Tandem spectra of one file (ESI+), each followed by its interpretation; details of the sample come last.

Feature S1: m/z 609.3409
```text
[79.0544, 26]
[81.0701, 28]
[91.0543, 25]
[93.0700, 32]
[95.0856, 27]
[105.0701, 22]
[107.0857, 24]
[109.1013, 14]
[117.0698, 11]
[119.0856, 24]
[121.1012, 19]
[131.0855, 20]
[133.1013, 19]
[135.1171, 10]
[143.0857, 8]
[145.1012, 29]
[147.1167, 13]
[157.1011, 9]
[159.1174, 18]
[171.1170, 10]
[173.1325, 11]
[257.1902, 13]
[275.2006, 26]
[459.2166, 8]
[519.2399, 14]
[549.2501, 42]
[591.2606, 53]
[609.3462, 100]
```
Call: By mass alone: 173.1325 C13H17+, 171.1170 C13H15+, 159.1174 C12H15+, 157.1011 C12H13+, 147.1167 C11H15+, 145.1012 C11H13+, 143.0857 C11H11+, 135.1171 C10H15+, 133.1013 C10H13+, 131.0855 C10H11+, 121.1012 C9H13+, 119.0856 C9H11+, 117.0698 C9H9+, 109.1013 C8H13+, 107.0857 C8H11+, 105.0701 C8H9+, 95.0856 C7H11+, 93.0700 C7H9+, 91.0543 C7H7+, 81.0701 C6H9+, 79.0544 C6H7+. RT 13.9 min.

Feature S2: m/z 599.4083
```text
[79.0545, 18] = C6H7+
[81.0701, 22] = C6H9+
[91.0543, 19] = C7H7+
[93.0700, 47] = C7H9+
[95.0856, 34] = C7H11+
[97.0649, 28] = C6H9O+
[105.0700, 37] = C8H9+
[107.0856, 36] = C8H11+
[119.0857, 44] = C9H11+
[121.1013, 34] = C9H13+
[123.0805, 23] = C8H11O+
[131.0856, 21] = C10H11+
[133.1014, 27] = C10H13+
[137.0962, 18] = C9H13O+
[139.1119, 16] = C9H15O+
[143.0857, 17] = C11H11+
[145.1013, 44] = C11H13+
[147.0806, 37] = C10H11O+
[151.0755, 19] = C9H11O2+
[157.1014, 30] = C12H13+
[159.1170, 20] = C12H15+
[165.0912, 71] = C10H13O2+
[169.1013, 17] = C13H13+
[171.1170, 20] = C13H15+
[181.1221, 20] = C11H17O2+
[203.1434, 26] = C14H19O+
[221.1538, 100] = C14H21O2+
[599.4113, 24] = precursor
```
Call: Tentative composition C40H55O4+. RT 13.9 min.

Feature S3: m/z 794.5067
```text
[79.0545, 78] = C6H7+
[81.0701, 81] = C6H9+
[91.0543, 60] = C7H7+
[93.0700, 95] = C7H9+
[95.0492, 19] = C6H7O+
[95.0856, 45] = C7H11+
[105.0700, 56] = C8H9+
[107.0856, 57] = C8H11+
[109.1013, 63] = C8H13+
[117.0699, 15] = C9H9+
[119.0857, 30] = C9H11+
[121.1013, 49] = C9H13+
[123.1168, 16] = C9H15+
[131.0857, 25] = C10H11+
[133.1013, 83] = C10H13+
[135.1170, 26] = C10H15+
[145.1013, 19] = C11H13+
[151.1119, 38] = C10H15O+
[159.1172, 15] = C12H15+
[215.1800, 15] = C16H23+
[253.1435, 57] = C14H21O4+
[273.1849, 37] = C18H25O2+
[291.1953, 38] = C18H27O3+
[307.2265, 100] = C19H31O3+
[365.2327, 34] = C21H33O5+
[447.3481, 18] = C28H47O4+
[503.3385, 18] = C30H47O6+
[597.4158, 70] = C37H57O6+ (loss of C6H15NO6)
```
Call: C43H72NO12+; most likely C43H68O12 as [M+NH4]+. No structure assigned. A better scan would help confirm this. RT 13.7 min.

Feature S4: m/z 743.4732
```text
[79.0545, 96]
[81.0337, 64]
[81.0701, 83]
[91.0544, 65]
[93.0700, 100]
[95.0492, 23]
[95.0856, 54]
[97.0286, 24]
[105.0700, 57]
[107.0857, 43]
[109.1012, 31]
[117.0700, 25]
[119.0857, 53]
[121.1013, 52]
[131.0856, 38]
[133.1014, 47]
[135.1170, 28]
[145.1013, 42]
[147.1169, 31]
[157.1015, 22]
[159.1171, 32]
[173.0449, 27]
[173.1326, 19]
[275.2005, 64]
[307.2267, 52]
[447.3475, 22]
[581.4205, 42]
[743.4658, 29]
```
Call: Formula candidates: C43H67O10+ 0.68. If right, neutral C43H66O10, [M+H]+. If C43H67O10+: fragment formulas: 581.4205 C37H57O5+, 447.3475 C28H47O4+, 307.2267 C19H31O3+, 275.2005 C18H27O2+, 173.1326 C13H17+, 173.0449 C7H9O5+, 159.1171 C12H15+, 157.1015 C12H13+, 147.1169 C11H15+, 145.1013 C11H13+, 135.1170 C10H15+, 133.1014 C10H13+, 131.0856 C10H11+, 121.1013 C9H13+, 119.0857 C9H11+, 117.0700 C9H9+, 109.1012 C8H13+, 107.0857 C8H11+, 105.0700 C8H9+, 97.0286 C5H5O2+, 95.0856 C7H11+, 95.0492 C6H7O+, 93.0700 C7H9+, 91.0544 C7H7+, 81.0701 C6H9+, 81.0337 C5H5O+, 79.0545 C6H7+. Neutral losses: C6H10O5 to 581.4205. RT 13.4 min.

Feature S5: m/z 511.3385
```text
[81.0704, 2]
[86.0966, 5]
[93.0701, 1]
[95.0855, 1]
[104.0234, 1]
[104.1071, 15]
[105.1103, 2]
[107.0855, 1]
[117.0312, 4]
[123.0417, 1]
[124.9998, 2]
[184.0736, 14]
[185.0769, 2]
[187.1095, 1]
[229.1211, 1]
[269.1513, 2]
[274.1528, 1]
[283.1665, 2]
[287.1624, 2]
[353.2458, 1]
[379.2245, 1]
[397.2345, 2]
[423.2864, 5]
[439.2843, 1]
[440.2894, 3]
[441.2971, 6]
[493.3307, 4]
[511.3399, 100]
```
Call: By mass alone: 104.1071 C5H14NO+, 95.0855 C7H11+, 93.0701 C7H9+, 86.0966 C5H12N+, 81.0704 C6H9+. RT 13.5 min.

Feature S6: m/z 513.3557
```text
[71.0859, 21] = C5H11+
[79.0545, 11] = C6H7+
[81.0701, 15] = C6H9+
[83.0858, 6] = C6H11+
[85.0286, 8] = C4H5O2+
[85.1014, 18] = C6H13+
[89.0598, 82]
[90.0632, 8]
[91.0542, 8] = C7H7+
[93.0701, 12] = C7H9+
[95.0858, 14] = C7H11+
[97.1014, 5] = C7H13+
[105.0702, 6] = C8H9+
[107.0858, 7] = C8H11+
[109.1013, 5] = C8H13+
[119.0855, 4] = C9H11+
[121.1014, 8] = C9H13+
[133.0860, 42]
[134.0896, 6]
[161.1326, 5] = C12H17+
[177.1122, 12]
[337.2751, 5] = C21H37O3+ (loss of C11H12O2)
[397.2721, 9]
[415.2821, 32]
[447.3487, 9] = C28H47O4+ (loss of C4H2O)
[495.3912, 5]
[496.3917, 6]
[513.3559, 100] = precursor
```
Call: Tentative composition C32H49O5+. A better scan would help confirm this. RT 13.4 min.

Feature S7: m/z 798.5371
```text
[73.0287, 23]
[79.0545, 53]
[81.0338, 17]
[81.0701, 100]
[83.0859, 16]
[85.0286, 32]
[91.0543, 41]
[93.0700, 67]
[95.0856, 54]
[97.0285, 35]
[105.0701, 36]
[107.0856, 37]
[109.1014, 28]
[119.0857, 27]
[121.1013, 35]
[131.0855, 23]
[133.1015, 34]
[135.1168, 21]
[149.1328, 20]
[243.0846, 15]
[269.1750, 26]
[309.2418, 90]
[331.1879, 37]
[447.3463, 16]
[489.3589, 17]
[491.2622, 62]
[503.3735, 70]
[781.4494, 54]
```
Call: By mass alone: 149.1328 C11H17+, 135.1168 C10H15+, 133.1015 C10H13+, 131.0855 C10H11+, 121.1013 C9H13+, 119.0857 C9H11+, 109.1014 C8H13+, 107.0856 C8H11+, 105.0701 C8H9+, 97.0285 C5H5O2+, 95.0856 C7H11+, 93.0700 C7H9+, 91.0543 C7H7+, 85.0286 C4H5O2+, 83.0859 C6H11+, 81.0701 C6H9+, 81.0338 C5H5O+, 79.0545 C6H7+, 73.0287 C3H5O2+. RT 13.9 min.

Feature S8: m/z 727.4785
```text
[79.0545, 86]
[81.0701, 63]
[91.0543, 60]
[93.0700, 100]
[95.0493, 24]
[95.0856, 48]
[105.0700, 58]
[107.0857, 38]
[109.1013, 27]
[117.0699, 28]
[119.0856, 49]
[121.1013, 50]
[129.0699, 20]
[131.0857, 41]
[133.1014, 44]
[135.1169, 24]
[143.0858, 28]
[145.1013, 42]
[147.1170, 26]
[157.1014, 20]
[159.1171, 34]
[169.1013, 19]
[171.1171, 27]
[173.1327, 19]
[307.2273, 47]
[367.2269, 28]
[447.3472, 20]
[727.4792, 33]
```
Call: Formula candidates: C43H67O9+ 0.79. If right, neutral C43H66O9, [M+H]+. If C43H67O9+: fragment formulas: 447.3472 C28H47O4+, 367.2269 C24H31O3+, 307.2273 C19H31O3+, 173.1327 C13H17+, 171.1171 C13H15+, 169.1013 C13H13+, 159.1171 C12H15+, 157.1014 C12H13+, 147.1170 C11H15+, 145.1013 C11H13+, 143.0858 C11H11+, 135.1169 C10H15+, 133.1014 C10H13+, 131.0857 C10H11+, 129.0699 C10H9+, 121.1013 C9H13+, 119.0856 C9H11+, 117.0699 C9H9+, 109.1013 C8H13+, 107.0857 C8H11+, 105.0700 C8H9+, 95.0856 C7H11+, 95.0493 C6H7O+, 93.0700 C7H9+, 91.0543 C7H7+, 81.0701 C6H9+, 79.0545 C6H7+. RT 13.9 min.

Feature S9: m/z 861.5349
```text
[79.0546, 10] = C6H7+
[81.0701, 14] = C6H9+
[83.0857, 4] = C6H11+
[85.0288, 6] = C4H5O2+
[91.0543, 8] = C7H7+
[93.0700, 11] = C7H9+
[95.0857, 10] = C7H11+
[97.0285, 6] = C5H5O2+
[101.0237, 4] = C4H5O3+
[105.0702, 7] = C8H9+
[107.0855, 9] = C8H11+
[109.1012, 10] = C8H13+
[119.0858, 7] = C9H11+
[121.1012, 6] = C9H13+
[131.0859, 6] = C10H11+
[133.1015, 5] = C10H13+
[145.1018, 6] = C11H13+
[147.1174, 4] = C11H15+
[159.1173, 5] = C12H15+
[243.0847, 4] = C9H16NaO6+
[335.2587, 10] = C21H35O3+
[336.2620, 6]
[365.2325, 7] = C21H33O5+
[447.3506, 5]
[519.2944, 12]
[583.3105, 9]
[610.4538, 5]
[861.5347, 100] = precursor
```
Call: Tentative composition C46H78NaO13+. A better scan would help confirm this. RT 13.7 min.

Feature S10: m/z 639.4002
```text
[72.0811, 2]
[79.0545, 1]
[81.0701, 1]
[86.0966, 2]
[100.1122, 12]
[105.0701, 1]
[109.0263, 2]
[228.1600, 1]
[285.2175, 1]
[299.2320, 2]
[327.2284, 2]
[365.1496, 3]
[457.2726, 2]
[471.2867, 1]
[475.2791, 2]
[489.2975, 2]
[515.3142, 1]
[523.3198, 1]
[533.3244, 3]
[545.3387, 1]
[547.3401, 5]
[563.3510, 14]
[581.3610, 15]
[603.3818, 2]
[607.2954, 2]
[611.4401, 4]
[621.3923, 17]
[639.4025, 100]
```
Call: By mass alone: 105.0701 C8H9+, 100.1122 C6H14N+, 86.0966 C5H12N+, 81.0701 C6H9+, 79.0545 C6H7+, 72.0811 C4H10N+. RT 13.3 min.

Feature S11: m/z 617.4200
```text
[79.0546, 18] = C6H7+
[81.0701, 36] = C6H9+
[83.0857, 43] = C6H11+
[91.0543, 22] = C7H7+
[93.0699, 38] = C7H9+
[95.0856, 34] = C7H11+
[97.0648, 17] = C6H9O+
[105.0699, 36] = C8H9+
[107.0857, 44] = C8H11+
[109.0648, 28] = C7H9O+
[109.1011, 19] = C8H13+
[119.0856, 41] = C9H11+
[121.1012, 32] = C9H13+
[123.0803, 27] = C8H11O+
[125.0960, 17] = C8H13O+
[131.0858, 31] = C10H11+
[133.1014, 27] = C10H13+
[145.1014, 41] = C11H13+
[147.0804, 23] = C10H11O+
[151.0753, 23] = C9H11O2+
[157.1012, 32] = C12H13+
[159.1171, 22] = C12H15+
[165.0913, 67] = C10H13O2+
[181.1221, 23] = C11H17O2+
[197.1329, 18] = C15H17+
[203.1431, 23] = C14H19O+
[221.1539, 100] = C14H21O2+
[599.4144, 19]
```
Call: C40H57O5+; most likely C40H56O5 as [M+H]+. No structure assigned. Likely class: Prenol lipids. RT 14.0 min.

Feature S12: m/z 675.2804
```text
[81.0703, 2] = C6H9+
[93.0699, 1]
[95.0858, 2] = C7H11+
[121.1016, 1]
[238.1467, 2]
[239.1548, 2] = C16H19N2+
[251.1541, 2] = C17H19N2+
[483.1811, 2]
[513.1874, 1]
[549.2919, 2]
[572.2479, 1]
[590.2639, 6]
[593.2794, 3]
[599.2462, 2] = C31H36N4NaO7+ (loss of C6H4)
[600.2496, 4]
[601.2448, 2]
[603.2903, 2]
[614.2555, 3]
[615.2582, 14] = C35H36N4NaO5+ (loss of C2H4O2)
[625.2473, 2]
[629.2407, 2]
[631.2896, 6] = C36H40N4NaO5+ (loss of CO2)
[632.2682, 32]
[633.2689, 12]
[643.2546, 14] = C36H36N4NaO6+ (loss of CH4O)
[647.2828, 3] = C36H40N4NaO6+ (loss of CO)
[657.2694, 15] = C37H38N4NaO6+ (loss of H2O)
[675.2802, 100] = precursor
```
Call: C37H40N4NaO7+; most likely C37H40N4O7 as [M+Na]+. No structure assigned. This ion alone may not settle the call. RT 13.7 min.

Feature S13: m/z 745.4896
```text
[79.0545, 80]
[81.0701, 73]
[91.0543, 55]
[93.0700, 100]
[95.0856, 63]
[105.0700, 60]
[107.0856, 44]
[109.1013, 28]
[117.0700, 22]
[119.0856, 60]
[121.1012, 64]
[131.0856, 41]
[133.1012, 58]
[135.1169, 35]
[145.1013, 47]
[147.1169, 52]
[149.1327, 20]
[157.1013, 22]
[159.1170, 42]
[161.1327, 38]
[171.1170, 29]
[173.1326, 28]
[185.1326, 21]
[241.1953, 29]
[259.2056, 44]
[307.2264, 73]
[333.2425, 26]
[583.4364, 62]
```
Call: Formula candidates: C43H69O10+ 0.54. If right, neutral C43H68O10, [M+H]+. If C43H69O10+: fragment formulas: 583.4364 C37H59O5+, 333.2425 C21H33O3+, 307.2264 C19H31O3+, 259.2056 C18H27O+, 241.1953 C18H25+, 185.1326 C14H17+, 173.1326 C13H17+, 171.1170 C13H15+, 161.1327 C12H17+, 159.1170 C12H15+, 157.1013 C12H13+, 149.1327 C11H17+, 147.1169 C11H15+, 145.1013 C11H13+, 135.1169 C10H15+, 133.1012 C10H13+, 131.0856 C10H11+, 121.1012 C9H13+, 119.0856 C9H11+, 117.0700 C9H9+, 109.1013 C8H13+, 107.0856 C8H11+, 105.0700 C8H9+, 95.0856 C7H11+, 93.0700 C7H9+, 91.0543 C7H7+, 81.0701 C6H9+, 79.0545 C6H7+. Neutral losses: C6H10O5 to 583.4364. RT 13.9 min.

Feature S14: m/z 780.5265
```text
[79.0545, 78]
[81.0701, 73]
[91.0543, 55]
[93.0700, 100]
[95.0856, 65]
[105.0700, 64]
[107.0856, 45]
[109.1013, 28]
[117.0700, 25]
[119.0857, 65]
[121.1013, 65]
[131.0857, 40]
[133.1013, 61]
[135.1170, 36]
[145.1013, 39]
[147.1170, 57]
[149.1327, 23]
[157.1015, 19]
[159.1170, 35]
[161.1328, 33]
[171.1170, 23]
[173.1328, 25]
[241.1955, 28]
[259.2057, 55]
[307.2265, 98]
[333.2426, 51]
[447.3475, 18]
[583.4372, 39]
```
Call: By mass alone: 173.1328 C13H17+, 171.1170 C13H15+, 161.1328 C12H17+, 159.1170 C12H15+, 157.1015 C12H13+, 149.1327 C11H17+, 147.1170 C11H15+, 145.1013 C11H13+, 135.1170 C10H15+, 133.1013 C10H13+, 131.0857 C10H11+, 121.1013 C9H13+, 119.0857 C9H11+, 117.0700 C9H9+, 109.1013 C8H13+, 107.0856 C8H11+, 105.0700 C8H9+, 95.0856 C7H11+, 93.0700 C7H9+, 91.0543 C7H7+, 81.0701 C6H9+, 79.0545 C6H7+. RT 13.9 min.

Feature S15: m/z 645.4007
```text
[79.0545, 73] = C6H7+
[81.0337, 35] = C5H5O+
[81.0701, 100] = C6H9+
[83.0858, 21] = C6H11+
[91.0543, 58] = C7H7+
[93.0700, 100] = C7H9+
[95.0492, 24] = C6H7O+
[95.0857, 48] = C7H11+
[97.0648, 16] = C6H9O+
[105.0700, 45] = C8H9+
[107.0856, 50] = C8H11+
[109.1013, 19] = C8H13+
[117.0699, 27] = C9H9+
[119.0856, 38] = C9H11+
[121.1013, 42] = C9H13+
[129.0701, 16] = C10H9+
[131.0856, 39] = C10H11+
[133.1013, 49] = C10H13+
[135.1169, 23] = C10H15+
[145.1013, 26] = C11H13+
[147.1171, 24] = C11H15+
[149.1328, 22] = C11H17+
[157.1013, 20] = C12H13+
[159.1171, 35] = C12H15+
[171.1169, 16] = C13H15+
[269.1743, 22] = C15H25O4+
[447.3478, 19] = C28H47O4+ (loss of C9H10O5)
[645.3973, 47] = precursor
```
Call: Tentative composition C37H57O9+. This ion alone may not settle the call. RT 13.4 min.

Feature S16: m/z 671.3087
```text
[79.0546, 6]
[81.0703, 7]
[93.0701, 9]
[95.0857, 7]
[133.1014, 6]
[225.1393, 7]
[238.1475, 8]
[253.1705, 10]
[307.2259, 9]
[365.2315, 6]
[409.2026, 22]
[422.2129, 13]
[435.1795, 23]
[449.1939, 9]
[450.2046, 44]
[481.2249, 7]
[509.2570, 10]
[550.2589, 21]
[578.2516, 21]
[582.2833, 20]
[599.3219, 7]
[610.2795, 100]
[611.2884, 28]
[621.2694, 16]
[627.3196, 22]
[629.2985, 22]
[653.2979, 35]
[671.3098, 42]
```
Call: Neutral losses: H2O to 653.2979, C2H2O to 629.2985, CO2 to 627.3196, C2H4O2 to 611.2884. By mass alone: 133.1014 C10H13+, 95.0857 C7H11+, 93.0701 C7H9+, 81.0703 C6H9+, 79.0546 C6H7+. RT 13.9 min.

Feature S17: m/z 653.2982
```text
[237.1406, 4]
[238.1479, 4]
[409.2017, 7]
[422.2116, 6] = C29H28NO2+
[423.2206, 4]
[435.1821, 5]
[435.2248, 4]
[449.1935, 7]
[450.2054, 11]
[523.2724, 15]
[547.2332, 7] = C33H31N4O4+ (loss of C4H10O3)
[550.2582, 5] = C35H36NO5+ (loss of C2H5N3O2)
[551.2670, 17]
[565.2840, 5]
[575.2588, 6]
[578.2532, 5] = C36H36NO6+ (loss of CH5N3O)
[579.2615, 24] = C34H35N4O5+ (loss of C3H6O2)
[582.2880, 6] = C36H40NO6+ (loss of CHN3O)
[583.2916, 24] = C34H39N4O5+ (loss of C3H2O2)
[593.2779, 22]
[607.2563, 25] = C35H35N4O6+ (loss of C2H6O)
[610.2803, 21]
[611.2878, 100] = C35H39N4O6+ (loss of C2H2O)
[621.2728, 19] = C36H37N4O6+ (loss of CH4O)
[625.3050, 14] = C36H41N4O6+ (loss of CO)
[635.2888, 7] = C37H39N4O6+ (loss of H2O)
[636.2908, 4]
[653.3004, 81] = precursor
```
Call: C37H41N4O7+; most likely C37H40N4O7 as [M+H]+. No structure assigned. Likely class: Tetrapyrroles and derivatives. RT 13.7 min.

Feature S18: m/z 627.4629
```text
[79.0545, 64] = C6H7+
[81.0701, 100] = C6H9+
[91.0543, 48] = C7H7+
[93.0700, 76] = C7H9+
[95.0857, 76] = C7H11+
[97.0650, 26] = C6H9O+
[105.0700, 61] = C8H9+
[107.0856, 68] = C8H11+
[109.1013, 44] = C8H13+
[119.0857, 58] = C9H11+
[121.1013, 48] = C9H13+
[131.0857, 36] = C10H11+
[133.1013, 54] = C10H13+
[135.1170, 30] = C10H15+
[145.1013, 55] = C11H13+
[147.1172, 37] = C11H15+
[149.0960, 22] = C10H13O+
[157.1012, 21] = C12H13+
[159.1172, 36] = C12H15+
[161.1328, 22] = C12H17+
[171.1166, 22] = C13H15+
[173.1332, 28] = C13H17+
[275.2006, 66] = C18H27O2+
[335.2585, 50] = C21H35O3+
[349.2386, 30] = C21H33O4+
[447.3488, 24] = C28H47O4+ (loss of C11H16O2)
[609.4535, 57] = C39H61O5+ (loss of H2O)
[627.4539, 47]
```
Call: Tentative composition C39H63O6+. RT 13.9 min.

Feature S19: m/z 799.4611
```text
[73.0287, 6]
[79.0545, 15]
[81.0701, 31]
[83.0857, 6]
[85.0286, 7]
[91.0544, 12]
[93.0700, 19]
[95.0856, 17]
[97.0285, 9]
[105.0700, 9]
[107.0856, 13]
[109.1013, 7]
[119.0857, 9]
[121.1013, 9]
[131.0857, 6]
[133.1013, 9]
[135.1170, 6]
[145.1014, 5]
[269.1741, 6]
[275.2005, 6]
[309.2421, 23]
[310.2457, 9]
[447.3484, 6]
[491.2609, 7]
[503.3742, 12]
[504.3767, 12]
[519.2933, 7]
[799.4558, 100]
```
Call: By mass alone: 145.1014 C11H13+, 135.1170 C10H15+, 133.1013 C10H13+, 131.0857 C10H11+, 121.1013 C9H13+, 119.0857 C9H11+, 109.1013 C8H13+, 107.0856 C8H11+, 105.0700 C8H9+, 97.0285 C5H5O2+, 95.0856 C7H11+, 93.0700 C7H9+, 91.0544 C7H7+, 85.0286 C4H5O2+, 83.0857 C6H11+, 81.0701 C6H9+, 79.0545 C6H7+, 73.0287 C3H5O2+. RT 13.8 min.

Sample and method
Source: Solanum lycopersicum
Instrument: Q Exactive
Method: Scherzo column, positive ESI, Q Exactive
Material: Leaves
Extract: methanol-water (1:1)
Data set: Tomato Endophyte Positive Mode
Accession: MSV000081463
